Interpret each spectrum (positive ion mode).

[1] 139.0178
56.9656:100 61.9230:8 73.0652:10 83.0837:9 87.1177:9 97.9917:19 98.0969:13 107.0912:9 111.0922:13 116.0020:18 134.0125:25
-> Reads as calcium adduct ion (CaC4H7N2O+). (p = 0.59). Eluted at 21.5 min. Collision energy 35.

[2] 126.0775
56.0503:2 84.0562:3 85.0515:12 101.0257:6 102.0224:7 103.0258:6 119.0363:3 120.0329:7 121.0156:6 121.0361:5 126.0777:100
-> The ion is C4H8N5+. Eluted at 21.5 min. Collision energy 35.

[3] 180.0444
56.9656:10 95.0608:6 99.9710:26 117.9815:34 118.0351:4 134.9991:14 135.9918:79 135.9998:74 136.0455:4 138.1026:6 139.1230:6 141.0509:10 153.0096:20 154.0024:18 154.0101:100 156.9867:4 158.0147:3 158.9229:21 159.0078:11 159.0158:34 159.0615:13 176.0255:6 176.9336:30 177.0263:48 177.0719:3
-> No annotation. Eluted at 21.5 min. Collision energy 35.

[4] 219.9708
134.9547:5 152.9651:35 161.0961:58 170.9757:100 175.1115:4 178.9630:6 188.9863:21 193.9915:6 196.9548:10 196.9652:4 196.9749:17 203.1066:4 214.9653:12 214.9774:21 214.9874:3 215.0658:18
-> Likely inorganic or metal-containing ion. (p = 0.80) The spectrum may be mixed. Eluted at 21.5 min. Collision energy 35.

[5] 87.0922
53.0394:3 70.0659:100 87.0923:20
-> C4H11N2+; most likely C4H10N2 as [M+H]+. No structure assigned. (p = 0.85). Eluted at 21.5 min. Collision energy 35.
Fragment ions: 70.0659 = C4H8N+ (NH3 lost); 87.0923 = C4H11N2+ (precursor)
Possible structures for C4H10N2 [M+H]+ (probability): 2-methylprop-1-ene-1,1-diamine, CC(C)=C(N)N (0.11); 1-imino-2-methylpropan-2-amine, CC(C)(N)C=N (0.04); but-3-ene-1,1-diamine, C=CCC(N)N (0.04); 2-(methylideneamino)propan-2-amine, C=NC(C)(C)N (0.04); pyrrolidin-3-amine, NC1CCNC1 (0.03); other (0.74)

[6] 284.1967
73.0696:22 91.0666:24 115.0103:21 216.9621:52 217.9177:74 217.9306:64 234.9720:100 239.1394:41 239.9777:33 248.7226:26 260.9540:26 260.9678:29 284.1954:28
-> Likely inorganic or metal-containing ion. A better scan would help confirm this. (p = 0.78). Eluted at 21.5 min. Collision energy 35.

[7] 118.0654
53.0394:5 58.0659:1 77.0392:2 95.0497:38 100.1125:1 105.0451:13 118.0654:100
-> Ion formula probably C8H8N+. Eluted at 21.6 min. Collision energy 35.

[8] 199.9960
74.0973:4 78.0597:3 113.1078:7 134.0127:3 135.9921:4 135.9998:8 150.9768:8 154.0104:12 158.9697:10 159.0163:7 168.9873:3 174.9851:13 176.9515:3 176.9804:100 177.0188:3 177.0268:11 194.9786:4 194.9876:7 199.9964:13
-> Likely inorganic or metal-containing ion. (p = 0.80). Eluted at 21.6 min. Collision energy 35.

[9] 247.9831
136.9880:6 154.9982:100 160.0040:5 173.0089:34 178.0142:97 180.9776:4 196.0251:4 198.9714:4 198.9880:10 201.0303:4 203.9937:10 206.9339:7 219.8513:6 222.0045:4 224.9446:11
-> Neutral losses: CO2 to 203.9937. Low-mass fragments fit 173.0089 C6H5O6+. Eluted at 21.7 min. Collision energy 35.

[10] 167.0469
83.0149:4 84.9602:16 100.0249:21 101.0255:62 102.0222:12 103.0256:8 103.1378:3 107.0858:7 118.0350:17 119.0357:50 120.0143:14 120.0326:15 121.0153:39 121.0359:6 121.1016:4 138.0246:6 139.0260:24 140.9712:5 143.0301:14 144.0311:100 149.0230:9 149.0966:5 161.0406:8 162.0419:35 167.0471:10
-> Not annotated. The spectrum may be mixed. Eluted at 21.7 min. Collision energy 35.

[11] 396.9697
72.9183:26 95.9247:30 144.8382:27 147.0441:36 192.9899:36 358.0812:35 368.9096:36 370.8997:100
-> Likely inorganic or metal-containing ion. (p = 0.65). Eluted at 21.7 min. Collision energy 35.

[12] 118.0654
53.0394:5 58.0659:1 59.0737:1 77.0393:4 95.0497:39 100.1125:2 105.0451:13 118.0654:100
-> Ion formula probably C8H8N+. Eluted at 21.7 min. Collision energy 35.

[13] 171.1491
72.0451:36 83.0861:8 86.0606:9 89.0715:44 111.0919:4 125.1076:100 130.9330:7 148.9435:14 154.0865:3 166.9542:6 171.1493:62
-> C9H19N2O+; most likely C9H18N2O as [M+H]+. No structure assigned. A better scan would help confirm this. (p = 0.90). Eluted at 21.8 min. Collision energy 35.
Fragment ions: 72.0451 = C3H6NO+ (C6H13N lost); 83.0861 = C6H11+ (C3H8N2O lost); 86.0606 = C4H8NO+ (C5H11N lost); 89.0715 = C3H9N2O+ (C6H10 lost); 111.0919 = C6H11N2+ (C3H8O lost); 125.1076 = C7H13N2+ (C2H6O lost); 171.1493 = C9H19N2O+ (precursor)
Possible structures for C9H18N2O [M+H]+ (probability): 3-Cyclohexyl-1,1-dimethylurea, CN(C)C(=O)NC1CCCCC1 (0.14); other (0.86)

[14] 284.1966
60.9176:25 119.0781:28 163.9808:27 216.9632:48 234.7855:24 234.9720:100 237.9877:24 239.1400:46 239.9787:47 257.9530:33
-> Likely inorganic or metal-containing ion. A better scan would help confirm this. (p = 0.78). Eluted at 21.8 min. Collision energy 35.

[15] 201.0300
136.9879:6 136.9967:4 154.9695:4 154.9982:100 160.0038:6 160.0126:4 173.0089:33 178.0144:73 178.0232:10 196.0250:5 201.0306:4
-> Reads as magnesium adduct ion (MgC6H11NO3S+). (p = 0.65). Eluted at 21.8 min. Collision energy 35.

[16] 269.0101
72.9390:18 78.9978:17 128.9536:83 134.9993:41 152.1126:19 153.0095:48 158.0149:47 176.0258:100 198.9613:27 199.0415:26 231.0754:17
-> Likely metal adduct ion. (p = 0.51). Eluted at 21.8 min. Collision energy 35.

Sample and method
Acquired on: Q Exactive
Material: standard mix of compounds in water
Method: HILIC positive mode DDA
Run type: standard
Sample: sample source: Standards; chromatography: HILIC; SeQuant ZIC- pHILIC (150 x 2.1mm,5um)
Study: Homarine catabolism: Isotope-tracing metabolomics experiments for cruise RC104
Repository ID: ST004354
